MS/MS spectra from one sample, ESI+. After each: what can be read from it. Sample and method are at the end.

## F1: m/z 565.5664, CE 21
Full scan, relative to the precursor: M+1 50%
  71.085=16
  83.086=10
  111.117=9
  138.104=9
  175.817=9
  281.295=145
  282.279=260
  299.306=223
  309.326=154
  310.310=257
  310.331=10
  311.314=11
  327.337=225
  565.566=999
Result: Likely N-[2-(hexadecanoylamino)ethyl]octadecanamide, CCCCCCCCCCCCCCCCCC(=O)NCCNC(=O)CCCCCCCCCCCCCCC or a close isomer (C36H72N2O2, [M+H]+). Likely class: Fatty Acyls. Retention 520 s.
Peak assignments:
- 565.566 = precursor
- 327.337 = C20H43N2O+
- 310.310 = C20H40NO+
- 309.326 = C20H41N2+
- 299.306 = C18H39N2O+
- 282.279 = C18H36NO+
- 281.295 = C18H37N2+
- 71.085 = C5H11+
Chance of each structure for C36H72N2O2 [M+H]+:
- 0.72 N-[2-(hexadecanoylamino)ethyl]octadecanamide, CCCCCCCCCCCCCCCCCC(=O)NCCNC(=O)CCCCCCCCCCCCCCC
- 0.28 none of these

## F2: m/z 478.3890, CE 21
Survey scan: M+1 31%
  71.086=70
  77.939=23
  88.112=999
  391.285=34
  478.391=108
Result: Tentative composition C29H52NO4+. Retention 521 s.
Peak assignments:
- 478.391 = precursor
- 88.112 = C5H14N+
- 71.086 = C5H11+

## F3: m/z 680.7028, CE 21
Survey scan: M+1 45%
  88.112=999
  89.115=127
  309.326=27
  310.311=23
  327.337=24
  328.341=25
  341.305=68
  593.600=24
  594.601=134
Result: Ranked ion formulas (unconfirmed): C43H90N3O2+ (48% of fragment height). Retention 521 s.

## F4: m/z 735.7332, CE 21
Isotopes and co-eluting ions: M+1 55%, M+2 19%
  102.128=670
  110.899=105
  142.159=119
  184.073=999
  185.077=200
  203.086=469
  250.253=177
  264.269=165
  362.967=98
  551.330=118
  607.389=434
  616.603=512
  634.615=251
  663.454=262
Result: No annotation. Retention 521 s.

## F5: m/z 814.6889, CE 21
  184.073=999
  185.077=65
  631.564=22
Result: Likely the lipid SM 42:2;O2 (C47H93N2O6P, [M+H]+). What was isolated is the M+1 isotope of that ion. Retention 522 s.

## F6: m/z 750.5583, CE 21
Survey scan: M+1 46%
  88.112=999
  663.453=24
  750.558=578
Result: Ranked ion formulas (unconfirmed): C47H77NO4P+ (100% of fragment height). Retention 523 s.

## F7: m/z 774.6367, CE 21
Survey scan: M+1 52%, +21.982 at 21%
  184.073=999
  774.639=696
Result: Ion C44H89NO7P+, likely [M+H]+ of C44H88NO7P; structure open. Likely class: Glycerophospholipids. Retention 523 s.
Peak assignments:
- 774.639 = precursor
- 184.073 = C5H15NO4P+

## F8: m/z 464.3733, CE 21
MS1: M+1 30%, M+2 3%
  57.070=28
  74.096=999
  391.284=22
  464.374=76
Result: Tentative composition C28H50NO4+. Retention 524 s.
Peak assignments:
- 464.374 = precursor
- 74.096 = C4H12N+

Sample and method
Organism or sample type: Homo sapiens; human cytomegalovirus
Mass spectrometer: Thermo Orbitrap Exploris 240
Preparation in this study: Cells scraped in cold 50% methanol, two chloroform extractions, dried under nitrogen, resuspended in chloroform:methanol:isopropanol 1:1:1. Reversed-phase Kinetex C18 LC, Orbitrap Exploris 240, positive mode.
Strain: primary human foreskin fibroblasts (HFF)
Material: cultured primary fibroblast cells
Method: positive mode, reversed phase C18
Treatment: HCMV infection with vehicle (water)
Time: 72 hours post infection
Dataset: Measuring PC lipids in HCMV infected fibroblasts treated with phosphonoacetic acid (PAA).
